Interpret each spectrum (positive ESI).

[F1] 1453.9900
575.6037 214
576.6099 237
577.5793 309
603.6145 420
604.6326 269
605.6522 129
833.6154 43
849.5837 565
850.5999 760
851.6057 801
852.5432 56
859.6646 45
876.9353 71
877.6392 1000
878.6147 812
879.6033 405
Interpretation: Ion formula probably C79H146NaO17P2+. The selected precursor is its M+2 isotope peak. RT 4067 s.

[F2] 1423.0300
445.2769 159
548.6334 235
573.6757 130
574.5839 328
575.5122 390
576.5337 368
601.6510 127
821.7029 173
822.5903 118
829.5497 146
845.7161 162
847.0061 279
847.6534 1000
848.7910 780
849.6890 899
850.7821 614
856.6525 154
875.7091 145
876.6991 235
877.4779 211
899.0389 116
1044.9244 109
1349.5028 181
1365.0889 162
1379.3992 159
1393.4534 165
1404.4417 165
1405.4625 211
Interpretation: Ion formula probably C77H150NO17P2+. Some main peaks are unassigned, so the spectrum may be mixed. RT 4078 s.

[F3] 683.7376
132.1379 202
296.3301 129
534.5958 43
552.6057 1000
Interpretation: Reads as inorganic or metal-containing ion. Estimated probability 0.80. RT 4126 s.

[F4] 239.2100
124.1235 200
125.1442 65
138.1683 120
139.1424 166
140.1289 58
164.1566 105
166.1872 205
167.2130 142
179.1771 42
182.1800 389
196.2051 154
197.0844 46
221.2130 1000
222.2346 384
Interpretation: Ion formula C14H27N2O+; adduct and structure open. This scan alone may not settle the call. Some main peaks are unassigned, so the spectrum may be mixed. RT 4134 s.

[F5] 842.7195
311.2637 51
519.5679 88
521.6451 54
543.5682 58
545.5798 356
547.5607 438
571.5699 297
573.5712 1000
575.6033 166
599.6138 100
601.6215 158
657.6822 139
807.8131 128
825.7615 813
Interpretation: Ion formula probably C53H96NO6+. RT 4140 s.

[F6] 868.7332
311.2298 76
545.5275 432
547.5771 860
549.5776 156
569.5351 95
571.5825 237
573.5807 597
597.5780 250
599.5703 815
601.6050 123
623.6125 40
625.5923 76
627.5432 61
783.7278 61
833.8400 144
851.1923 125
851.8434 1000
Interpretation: Ion formula probably C55H98NO6+. RT 4166 s.

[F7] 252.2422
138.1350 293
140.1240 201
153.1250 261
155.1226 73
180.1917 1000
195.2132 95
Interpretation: Ion formula C15H30N3+; adduct and structure open. This scan alone may not settle the call. Some main peaks are unassigned, so the spectrum may be mixed. RT 4168 s.

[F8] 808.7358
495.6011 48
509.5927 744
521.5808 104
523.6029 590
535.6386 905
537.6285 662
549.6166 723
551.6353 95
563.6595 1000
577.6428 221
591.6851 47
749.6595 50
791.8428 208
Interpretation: Ion formula probably C50H98NO6+. RT 4222 s.

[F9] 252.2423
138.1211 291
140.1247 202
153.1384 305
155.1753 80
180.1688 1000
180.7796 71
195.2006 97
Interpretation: Ion formula probably C15H30N3+. This scan alone may not settle the call. Some main peaks are unassigned, so the spectrum may be mixed. RT 4234 s.

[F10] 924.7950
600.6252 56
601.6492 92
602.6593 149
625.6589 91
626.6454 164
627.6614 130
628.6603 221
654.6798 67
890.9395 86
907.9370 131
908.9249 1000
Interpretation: Ion formula probably C59H106NO6+. Some main peaks are unassigned, so the spectrum may be mixed. RT 4235 s.

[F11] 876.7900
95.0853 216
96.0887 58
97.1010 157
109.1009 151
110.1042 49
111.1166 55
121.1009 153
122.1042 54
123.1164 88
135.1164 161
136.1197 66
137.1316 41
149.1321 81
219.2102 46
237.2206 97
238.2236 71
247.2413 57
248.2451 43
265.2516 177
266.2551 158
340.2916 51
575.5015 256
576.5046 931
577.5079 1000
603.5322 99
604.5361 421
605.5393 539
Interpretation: Small ions: 149.1321 C11H17+, 135.1164 C10H15+, 123.1164 C9H15+, 121.1009 C9H13+, 111.1166 C8H15+, 109.1009 C8H13+, 97.1010 C7H13+, 95.0853 C7H11+. RT 4247 s.

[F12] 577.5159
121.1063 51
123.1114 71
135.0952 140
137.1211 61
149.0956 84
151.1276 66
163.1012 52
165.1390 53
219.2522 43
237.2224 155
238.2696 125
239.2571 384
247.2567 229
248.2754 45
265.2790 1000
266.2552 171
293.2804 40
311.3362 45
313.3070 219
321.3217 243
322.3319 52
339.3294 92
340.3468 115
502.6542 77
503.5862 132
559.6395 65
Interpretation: Ion formula C37H69O4+; adduct and structure open. This scan alone may not settle the call. RT 4248 s.

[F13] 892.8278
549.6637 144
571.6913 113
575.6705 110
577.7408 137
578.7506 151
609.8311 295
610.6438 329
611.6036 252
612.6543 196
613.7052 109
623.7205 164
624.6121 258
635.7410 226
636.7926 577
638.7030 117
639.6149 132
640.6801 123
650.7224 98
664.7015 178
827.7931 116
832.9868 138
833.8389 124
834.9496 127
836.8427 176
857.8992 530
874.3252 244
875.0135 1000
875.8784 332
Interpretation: Ion formula probably C56H110NO6+. RT 4252 s.

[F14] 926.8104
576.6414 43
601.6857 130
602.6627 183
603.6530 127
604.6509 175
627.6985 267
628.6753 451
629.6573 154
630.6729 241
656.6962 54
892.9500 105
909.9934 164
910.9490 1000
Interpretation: Ion formula probably C59H108NO6+. RT 4267 s.

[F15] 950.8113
339.3158 106
625.7068 61
627.6437 1000 [C44H83O+]
629.6475 475
651.6698 148
915.9410 86
933.9188 688
Interpretation: Ion formula probably C61H108NO6+. Likely class: Glycerolipids. Estimated probability 0.89. RT 4272 s.

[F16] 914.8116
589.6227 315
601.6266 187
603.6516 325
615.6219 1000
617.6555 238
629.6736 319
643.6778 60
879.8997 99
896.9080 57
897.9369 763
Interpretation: Ion formula probably C58H108NO6+. RT 4279 s.

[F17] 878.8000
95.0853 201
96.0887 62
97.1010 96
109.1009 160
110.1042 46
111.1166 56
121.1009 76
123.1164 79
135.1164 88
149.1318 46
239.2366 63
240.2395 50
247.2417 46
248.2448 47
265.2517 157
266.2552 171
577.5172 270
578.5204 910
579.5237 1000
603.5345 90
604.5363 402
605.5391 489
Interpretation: Small ions: 135.1164 C10H15+, 123.1164 C9H15+, 121.1009 C9H13+, 111.1166 C8H15+, 109.1009 C8H13+, 97.1010 C7H13+, 95.0853 C7H11+. RT 4288 s.

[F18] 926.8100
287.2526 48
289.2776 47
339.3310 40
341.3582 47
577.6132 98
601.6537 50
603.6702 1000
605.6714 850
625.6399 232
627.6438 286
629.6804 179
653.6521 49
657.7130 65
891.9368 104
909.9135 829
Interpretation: Ion formula C59H108NO6+; adduct and structure open. This scan alone may not settle the call. RT 4295 s.

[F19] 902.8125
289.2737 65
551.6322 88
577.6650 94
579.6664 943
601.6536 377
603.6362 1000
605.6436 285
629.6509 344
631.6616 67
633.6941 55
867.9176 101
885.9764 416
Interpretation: Ion formula probably C57H108NO6+. RT 4319 s.

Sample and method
Organism or sample type: Homo sapiens
MS platform: LTQ Orbitrap Velos
Run details: treatment: mock infection; method: lipidomics, positive mode, LTQ Orbitrap Velos, HSS T3 column; extract: MPLEx chloroform/methanol, organic phase; time: 48 h; material: primary human airway epithelial cells
Dataset: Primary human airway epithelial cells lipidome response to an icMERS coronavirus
